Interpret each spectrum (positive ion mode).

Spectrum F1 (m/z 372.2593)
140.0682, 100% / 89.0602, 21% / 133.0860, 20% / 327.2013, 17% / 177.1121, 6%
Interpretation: Ion formula C16H38NO8+; adduct and structure open. This scan alone may not settle the call. Some main peaks are unassigned, so the spectrum may be mixed. Elutes at 1.8 min.

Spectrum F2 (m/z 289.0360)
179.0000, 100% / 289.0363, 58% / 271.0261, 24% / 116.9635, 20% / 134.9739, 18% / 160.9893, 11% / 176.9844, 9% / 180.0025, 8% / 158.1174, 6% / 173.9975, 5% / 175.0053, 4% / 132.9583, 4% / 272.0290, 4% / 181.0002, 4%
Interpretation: Likely metal adduct ion. (p = 0.61). Elutes at 1.8 min.

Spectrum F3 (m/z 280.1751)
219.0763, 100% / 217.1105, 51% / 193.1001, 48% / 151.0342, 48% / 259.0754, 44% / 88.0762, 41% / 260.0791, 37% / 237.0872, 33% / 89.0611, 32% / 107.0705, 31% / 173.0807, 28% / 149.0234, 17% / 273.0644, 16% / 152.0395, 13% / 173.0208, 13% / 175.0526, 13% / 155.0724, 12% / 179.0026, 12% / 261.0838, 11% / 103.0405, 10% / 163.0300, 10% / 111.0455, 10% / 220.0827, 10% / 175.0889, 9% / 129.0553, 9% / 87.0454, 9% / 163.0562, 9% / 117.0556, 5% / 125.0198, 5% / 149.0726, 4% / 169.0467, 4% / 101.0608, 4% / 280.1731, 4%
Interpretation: Ion formula probably C12H26NO6+. This scan alone may not settle the call. Some main peaks are unassigned, so the spectrum may be mixed. Elutes at 1.8 min.

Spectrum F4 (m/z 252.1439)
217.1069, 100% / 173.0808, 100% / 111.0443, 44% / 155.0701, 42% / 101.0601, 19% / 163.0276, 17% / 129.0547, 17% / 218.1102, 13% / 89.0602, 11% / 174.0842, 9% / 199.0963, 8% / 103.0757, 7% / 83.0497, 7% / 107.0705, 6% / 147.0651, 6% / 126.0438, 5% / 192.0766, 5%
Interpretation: Tentatively 6-[2-(2-hydroxyethoxy)ethoxy]-6-oxohexanoic acid, O=C(O)CCCCC(=O)OCCOCCO or a related isomer (C10H18O6, [M+NH4]+). (p = 0.52). Elutes at 1.9 min.
Structure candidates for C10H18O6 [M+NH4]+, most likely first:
- 6-[2-(2-hydroxyethoxy)ethoxy]-6-oxohexanoic acid, O=C(O)CCCCC(=O)OCCOCCO: 0.41
- bis(2-hydroxyethyl) hexanedioate, O=C(CCCCC(=O)OCCO)OCCO: 0.22
- bis(2-hydroxyethyl) 3-methylpentanedioate, CC(CC(=O)OCCO)CC(=O)OCCO: 0.04
- not listed: 0.33
Peak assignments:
- 83.0497: C5H7O+
- 89.0602: C4H9O2+
- 101.0601: C5H9O2+
- 103.0757: C5H11O2+
- 107.0705: C4H11O3+
- 111.0443: C6H7O2+
- 129.0547: C6H9O3+
- 147.0651: C6H11O4+
- 199.0963: C10H15O4+ loss of 2 H2O + NH3
- 217.1069: C10H17O5+ loss of H2O + NH3

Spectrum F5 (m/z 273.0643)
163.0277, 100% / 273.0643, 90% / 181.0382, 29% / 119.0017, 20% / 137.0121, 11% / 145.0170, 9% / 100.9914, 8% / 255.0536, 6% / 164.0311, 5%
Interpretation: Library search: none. Tentative formulas, best first: C9H13N4O4S+ 0.22. Elutes at 1.9 min.

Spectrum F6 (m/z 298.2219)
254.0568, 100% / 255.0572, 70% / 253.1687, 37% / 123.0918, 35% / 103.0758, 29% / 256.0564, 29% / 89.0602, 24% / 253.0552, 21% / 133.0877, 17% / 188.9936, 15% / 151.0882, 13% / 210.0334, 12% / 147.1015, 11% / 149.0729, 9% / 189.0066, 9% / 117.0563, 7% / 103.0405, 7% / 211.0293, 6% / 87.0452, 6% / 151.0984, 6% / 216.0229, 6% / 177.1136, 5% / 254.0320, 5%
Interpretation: Ion formula probably C13H32NO6+. This scan alone may not settle the call. Some main peaks are unassigned, so the spectrum may be mixed. Elutes at 1.9 min.

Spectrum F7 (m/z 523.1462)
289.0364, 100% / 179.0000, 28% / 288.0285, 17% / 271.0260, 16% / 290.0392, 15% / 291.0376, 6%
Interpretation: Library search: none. Tentative formulas, best first: C23H28N2O10P+ 0.09. Elutes at 1.9 min.

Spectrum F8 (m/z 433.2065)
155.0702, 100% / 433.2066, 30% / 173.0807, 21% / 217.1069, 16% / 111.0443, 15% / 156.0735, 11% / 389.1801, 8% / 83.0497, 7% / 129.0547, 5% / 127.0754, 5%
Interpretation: Tentatively 1,4,7,14,17,20-hexaoxacyclohexacosane-8,13,21,26-tetrone, O=C1CCCCC(=O)OCCOCCOC(=O)CCCCC(=O)OCCOCCO1 (C20H32O10, [M+H]+). Class: Carboxylic acids and derivatives. (p = 0.67). Elutes at 1.9 min.
Structure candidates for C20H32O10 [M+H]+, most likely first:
- 1,4,7,14,17,20-hexaoxacyclohexacosane-8,13,21,26-tetrone, O=C1CCCCC(=O)OCCOCCOC(=O)CCCCC(=O)OCCOCCO1: 0.67
- not listed: 0.33
Peak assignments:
- 83.0497: C5H7O+
- 111.0443: C6H7O2+
- 127.0754: C7H11O2+
- 129.0547: C6H9O3+
- 217.1069: C10H17O5+
- 389.1801: C18H29O9+ loss of C2H4O
- 433.2066: precursor

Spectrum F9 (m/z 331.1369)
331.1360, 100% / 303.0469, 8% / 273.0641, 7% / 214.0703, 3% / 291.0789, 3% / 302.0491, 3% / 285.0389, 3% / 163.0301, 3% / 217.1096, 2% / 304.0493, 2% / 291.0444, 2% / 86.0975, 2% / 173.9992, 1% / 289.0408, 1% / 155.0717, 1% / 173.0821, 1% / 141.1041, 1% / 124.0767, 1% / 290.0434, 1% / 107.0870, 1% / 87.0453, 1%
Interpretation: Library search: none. No confident formula. Small ions: 141.1041 C7H13N2O+, 107.0870 C8H11+, 87.0453 C4H7O2+, 86.0975 C5H12N+. Possible markers: 86.0975 (leucine or isoleucine immonium). Elutes at 1.9 min.

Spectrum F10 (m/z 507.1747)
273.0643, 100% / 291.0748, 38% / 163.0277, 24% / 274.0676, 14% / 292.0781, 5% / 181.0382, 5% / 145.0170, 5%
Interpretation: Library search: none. Tentative formulas, best first: C19H31N4O10S+ 0.09. Elutes at 1.9 min.

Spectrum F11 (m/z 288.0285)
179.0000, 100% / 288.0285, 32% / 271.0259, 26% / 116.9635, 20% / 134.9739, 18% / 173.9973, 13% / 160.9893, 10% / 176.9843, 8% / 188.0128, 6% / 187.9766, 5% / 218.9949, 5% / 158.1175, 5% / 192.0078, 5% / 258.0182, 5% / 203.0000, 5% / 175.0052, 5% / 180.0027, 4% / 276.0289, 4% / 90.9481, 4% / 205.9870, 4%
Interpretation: Likely iron adduct ion: FeC10H16O6+. (p = 0.79). Elutes at 1.9 min.

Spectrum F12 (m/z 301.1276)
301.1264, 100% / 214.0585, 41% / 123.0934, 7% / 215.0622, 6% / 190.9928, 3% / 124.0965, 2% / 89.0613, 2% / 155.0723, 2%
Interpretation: C13H18N4NaO3+; most likely C13H18N4O3 as [M+Na]+. No structure assigned. Another ion of the same compound would help confirm this. (p = 0.80). Elutes at 2.0 min.
Peak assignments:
- 123.0934: C7H11N2+
- 214.0585: C9H9N3NaO2+ loss of C4H9NO
- 301.1264: precursor

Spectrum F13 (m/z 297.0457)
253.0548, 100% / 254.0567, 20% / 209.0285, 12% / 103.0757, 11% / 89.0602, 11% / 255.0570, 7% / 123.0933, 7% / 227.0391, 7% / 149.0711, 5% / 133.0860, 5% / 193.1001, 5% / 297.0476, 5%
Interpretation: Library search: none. Tentative formulas, best first: C12H14N2O3PS+ 0.52. If right, neutral C12H13N2O3PS, [M+H]+. Mass differences fit CO2 to 253.0548. Small ions: 89.0602 C4H9O2+. Elutes at 2.0 min.

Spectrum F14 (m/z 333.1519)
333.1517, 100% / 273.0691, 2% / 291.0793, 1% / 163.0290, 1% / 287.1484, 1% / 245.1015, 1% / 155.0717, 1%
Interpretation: Ion formula probably C13H26NaO8+. This scan alone may not settle the call. Elutes at 2.0 min.

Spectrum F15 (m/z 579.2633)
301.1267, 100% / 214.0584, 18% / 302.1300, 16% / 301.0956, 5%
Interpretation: C26H36N8NaO6+; most likely C13H18N4O3 as [2M+Na]+. No structure assigned. Another ion of the same compound would help confirm this. (p = 0.77). Elutes at 2.0 min.

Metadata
Organism or sample type: Homo sapiens
Acquired on: Q Exactive
Preparation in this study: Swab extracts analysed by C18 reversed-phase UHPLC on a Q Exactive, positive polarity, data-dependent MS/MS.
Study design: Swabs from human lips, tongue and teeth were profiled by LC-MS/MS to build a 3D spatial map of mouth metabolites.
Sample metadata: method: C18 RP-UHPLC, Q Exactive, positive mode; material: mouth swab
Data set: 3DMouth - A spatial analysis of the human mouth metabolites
